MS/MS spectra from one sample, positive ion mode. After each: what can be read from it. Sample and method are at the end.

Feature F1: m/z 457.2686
67.054: 1 "C5H7+"
81.070: 1 "C6H9+"
95.085: 3 "C7H11+"
107.085: 1 "C8H11+"
113.000: 16
134.982: 5 "CH5NaO4P+"
169.026: 11
191.008: 6 "C4H9NaO5P+"
240.997: 1
271.241: 1
281.006: 2
289.253: 2 "C20H33O+ loss of C2H10NaO5P"
363.288: 5 "C21H40NaO3+ loss of CH3O3P"
425.242: 1 "C21H39NaO5P+ loss of CH4O"
457.270: 100 "precursor"
Identity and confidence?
Ion formula probably C22H43NaO6P+. This ion alone may not settle the call. Elutes at 229 s.

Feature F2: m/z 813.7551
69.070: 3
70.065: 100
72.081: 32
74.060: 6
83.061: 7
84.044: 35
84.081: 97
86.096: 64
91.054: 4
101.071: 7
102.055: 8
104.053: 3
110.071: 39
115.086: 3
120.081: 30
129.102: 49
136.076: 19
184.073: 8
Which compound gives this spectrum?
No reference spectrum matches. No formula scored well. Low-mass fragments fit 136.076 C8H10NO+, 129.102 C6H13N2O+, 120.081 C8H10N+, 110.071 C5H8N3+, 102.055 C4H8NO2+, 101.071 C4H9N2O+, 86.096 C5H12N+, 84.081 C5H10N+, 84.044 C4H6NO+, 83.061 C4H7N2+, 74.060 C3H8NO+, 72.081 C4H10N+, 70.065 C4H8N+. Elutes at 368 s.

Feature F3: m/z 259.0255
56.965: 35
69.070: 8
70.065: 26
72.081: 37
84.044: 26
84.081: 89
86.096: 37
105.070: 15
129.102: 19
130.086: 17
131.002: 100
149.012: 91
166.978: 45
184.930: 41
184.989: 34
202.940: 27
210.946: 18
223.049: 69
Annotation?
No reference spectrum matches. No formula scored well. Mass differences fit HCl to 223.049. Low-mass fragments fit 105.070 C8H9+, 69.070 C5H9+. Elutes at 72 s.

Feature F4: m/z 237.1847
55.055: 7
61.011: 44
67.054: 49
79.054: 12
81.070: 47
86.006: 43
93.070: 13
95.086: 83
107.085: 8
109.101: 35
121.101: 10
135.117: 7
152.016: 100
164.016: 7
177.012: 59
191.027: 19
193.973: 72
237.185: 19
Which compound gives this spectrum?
Composition C15H25O2+; not identified further. Elutes at 173 s.

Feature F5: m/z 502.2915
55.055: 17 "C4H7+"
62.060: 42 "C2H8NO+"
67.054: 37 "C5H7+"
69.070: 21 "C5H9+"
79.054: 29 "C6H7+"
81.070: 33 "C6H9+"
86.096: 41 "C5H12N+"
91.054: 39 "C7H7+"
93.070: 22 "C7H9+"
95.086: 29 "C7H11+"
104.107: 73 "C5H14NO+"
105.070: 25 "C8H9+"
120.966: 22
339.289: 24 "C21H39O3+ loss of C2H7NNaO4P"
361.274: 97
441.236: 23 "C21H39NaO6P+ loss of C2H7NO"
443.252: 29 "C21H41NaO6P+ loss of C2H5NO"
459.248: 100 "C21H41NaO7P+ loss of C2H5N"
Annotation?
Ion C23H46NNaO7P+, likely [M+Na]+ of C23H46NO7P; structure open. Class: Glycerophospholipids. Elutes at 181 s.

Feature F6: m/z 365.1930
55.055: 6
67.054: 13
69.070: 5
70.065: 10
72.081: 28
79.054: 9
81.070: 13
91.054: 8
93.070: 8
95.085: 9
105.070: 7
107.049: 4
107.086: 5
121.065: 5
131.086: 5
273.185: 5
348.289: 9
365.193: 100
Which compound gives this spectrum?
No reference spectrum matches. Candidate ion formulas, none certain: C15H29N2O8+, score 0.10. Low-mass fragments fit 131.086 C10H11+, 121.065 C8H9O+, 107.086 C8H11+, 107.049 C7H7O+, 105.070 C8H9+, 95.085 C7H11+, 93.070 C7H9+, 91.054 C7H7+, 81.070 C6H9+, 79.054 C6H7+, 72.081 C4H10N+, 70.065 C4H8N+, 69.070 C5H9+, 67.054 C5H7+, 55.055 C4H7+. Elutes at 161 s.

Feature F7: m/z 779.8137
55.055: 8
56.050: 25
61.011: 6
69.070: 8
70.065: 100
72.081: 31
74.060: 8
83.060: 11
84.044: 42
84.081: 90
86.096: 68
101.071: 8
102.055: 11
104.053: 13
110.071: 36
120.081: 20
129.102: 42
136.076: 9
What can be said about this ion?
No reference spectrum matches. No formula scored well. Low-mass fragments fit 136.076 C8H10NO+, 129.102 C6H13N2O+, 120.081 C8H10N+, 110.071 C5H8N3+, 102.055 C4H8NO2+, 101.071 C4H9N2O+, 86.096 C5H12N+, 84.081 C5H10N+, 84.044 C4H6NO+, 83.060 C4H7N2+, 74.060 C3H8NO+, 72.081 C4H10N+, 70.065 C4H8N+, 69.070 C5H9+, 56.050 C3H6N+, 55.055 C4H7+. Elutes at 360 s.

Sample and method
Organism or sample type: Mus musculus
Instrument: Q Exactive
Treatment: uninfected control
Method: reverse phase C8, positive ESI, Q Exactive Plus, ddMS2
Setting: 2.5 cm from anus
Time: 89 days post infection
Health: healthy
Material: large intestine tissue
Title: Mice GIMap Large-Intestine Positive
